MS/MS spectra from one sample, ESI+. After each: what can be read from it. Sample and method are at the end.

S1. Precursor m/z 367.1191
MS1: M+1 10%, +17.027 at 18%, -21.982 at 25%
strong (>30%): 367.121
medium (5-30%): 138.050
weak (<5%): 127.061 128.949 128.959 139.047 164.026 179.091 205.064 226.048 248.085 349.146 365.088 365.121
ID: Ion formula probably C14H19N6O4S+. This ion alone may not settle the call. tR 369 s.

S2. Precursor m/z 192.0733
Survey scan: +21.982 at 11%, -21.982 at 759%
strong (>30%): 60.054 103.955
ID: The ion is C7H11N3NaO2+. This ion alone may not settle the call. Much of the strong signal is not assigned to this ion. tR 364 s.

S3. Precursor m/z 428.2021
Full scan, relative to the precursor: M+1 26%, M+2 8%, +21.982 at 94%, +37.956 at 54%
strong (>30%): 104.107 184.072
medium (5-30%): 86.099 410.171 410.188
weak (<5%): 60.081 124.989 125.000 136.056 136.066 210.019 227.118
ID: Fragments: 184.072 C5H15NO4P+, 125.000 C2H6O4P+, 104.107 C5H14NO+, 60.081 C3H10N+. A weak lead: LPC 9:1;O2, C17H34NO9P, [M+H]+. tR 363 s.

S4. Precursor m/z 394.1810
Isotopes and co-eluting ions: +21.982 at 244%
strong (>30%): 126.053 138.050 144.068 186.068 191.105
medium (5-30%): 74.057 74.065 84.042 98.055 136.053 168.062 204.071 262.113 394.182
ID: Ion formula probably C15H28N3O9+. A better scan would help confirm this. tR 365 s.
Structure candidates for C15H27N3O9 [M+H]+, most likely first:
  COC(=O)CNC(=O)C(N)C(C)OC1OC(CO)C(O)C(O)C1NC(C)=O (in silico) 0.04
  CCOCC(=O)NCNC(=O)COC1OC(CO)C(O)C(O)C1NC(C)=O 0.03
  CC(=O)NC1C(OC(C)C(NC(=O)C(C)N)C(=O)O)OC(CO)C(O)C1O (in silico) 0.03
  none of these 0.90

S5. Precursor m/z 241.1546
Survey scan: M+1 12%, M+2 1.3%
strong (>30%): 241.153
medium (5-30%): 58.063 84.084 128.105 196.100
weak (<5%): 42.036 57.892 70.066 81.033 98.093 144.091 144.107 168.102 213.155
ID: Ion formula probably C12H21N2O3+. The call may need more than this one scan. tR 362 s.

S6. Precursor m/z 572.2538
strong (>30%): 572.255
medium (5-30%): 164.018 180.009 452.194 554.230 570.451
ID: Likely formula C22H39N5O11 ([M+Na]+, ion C22H39N5NaO11+). This ion alone may not settle the call. tR 365 s.

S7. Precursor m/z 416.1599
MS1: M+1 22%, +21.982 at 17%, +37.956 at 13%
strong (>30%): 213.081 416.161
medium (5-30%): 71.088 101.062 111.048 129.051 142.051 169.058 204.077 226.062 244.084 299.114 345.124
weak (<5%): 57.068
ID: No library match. Formula: undetermined. Precursor loses C8H13NO5 to 213.081. tR 368 s.

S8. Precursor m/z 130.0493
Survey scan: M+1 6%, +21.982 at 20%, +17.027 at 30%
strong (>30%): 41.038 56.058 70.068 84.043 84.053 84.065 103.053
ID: Ion formula probably C5H8NO3+. Much of the strong signal is not assigned to this ion. tR 364 s.

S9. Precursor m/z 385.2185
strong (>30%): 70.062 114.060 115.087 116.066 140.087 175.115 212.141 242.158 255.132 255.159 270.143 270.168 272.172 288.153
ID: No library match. Formula: undetermined. Small ions: 115.087 C5H11N2O+. The spectrum may be mixed. tR 369 s.

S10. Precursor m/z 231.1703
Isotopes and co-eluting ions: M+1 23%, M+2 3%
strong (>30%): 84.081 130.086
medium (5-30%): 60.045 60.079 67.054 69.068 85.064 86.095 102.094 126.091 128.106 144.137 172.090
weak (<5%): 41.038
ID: Assigned ions: 130.086 C6H12NO2+, 126.091 C7H12NO+, 84.081 C5H10N+. [M]+ of C11H23N2O3, probably (5-acetamido-5-carboxypentyl)-trimethylazanium, CC(=O)NC(CCCC[N+](C)(C)C)C(=O)O. Likely class: Carboxylic acids and derivatives. tR 363 s.
Structure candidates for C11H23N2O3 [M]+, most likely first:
  (5-acetamido-5-carboxypentyl)-trimethylazanium, CC(=O)NC(CCCC[N+](C)(C)C)C(=O)O 0.74
  none of these 0.26

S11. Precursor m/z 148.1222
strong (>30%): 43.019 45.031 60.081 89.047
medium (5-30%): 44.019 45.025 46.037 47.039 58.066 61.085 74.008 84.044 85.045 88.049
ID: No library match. Formula: undetermined. tR 366 s.

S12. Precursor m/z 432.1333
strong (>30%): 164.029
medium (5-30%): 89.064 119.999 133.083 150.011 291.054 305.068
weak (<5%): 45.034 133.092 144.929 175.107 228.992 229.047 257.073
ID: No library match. Formula: undetermined. The spectrum may be mixed. tR 367 s.

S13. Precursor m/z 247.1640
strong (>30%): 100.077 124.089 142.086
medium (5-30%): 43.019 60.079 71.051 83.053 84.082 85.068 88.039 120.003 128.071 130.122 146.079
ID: Ion formula probably C11H23N2O4+. This ion alone may not settle the call. tR 368 s.

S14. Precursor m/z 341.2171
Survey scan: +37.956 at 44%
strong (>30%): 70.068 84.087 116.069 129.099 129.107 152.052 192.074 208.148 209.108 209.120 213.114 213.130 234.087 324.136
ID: Ion formula probably C16H29N4O4+. A better scan would help confirm this. Much of the strong signal is not assigned to this ion. tR 369 s.

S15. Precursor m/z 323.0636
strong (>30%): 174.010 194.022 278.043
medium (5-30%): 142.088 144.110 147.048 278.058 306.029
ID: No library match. Formula: undetermined. Precursor loses CH3NO to 278.043, C5H7NO3 to 194.022. tR 370 s.

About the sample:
Species: Homo sapiens
MS platform: ABI Sciex 6600 TripleTOF
Sample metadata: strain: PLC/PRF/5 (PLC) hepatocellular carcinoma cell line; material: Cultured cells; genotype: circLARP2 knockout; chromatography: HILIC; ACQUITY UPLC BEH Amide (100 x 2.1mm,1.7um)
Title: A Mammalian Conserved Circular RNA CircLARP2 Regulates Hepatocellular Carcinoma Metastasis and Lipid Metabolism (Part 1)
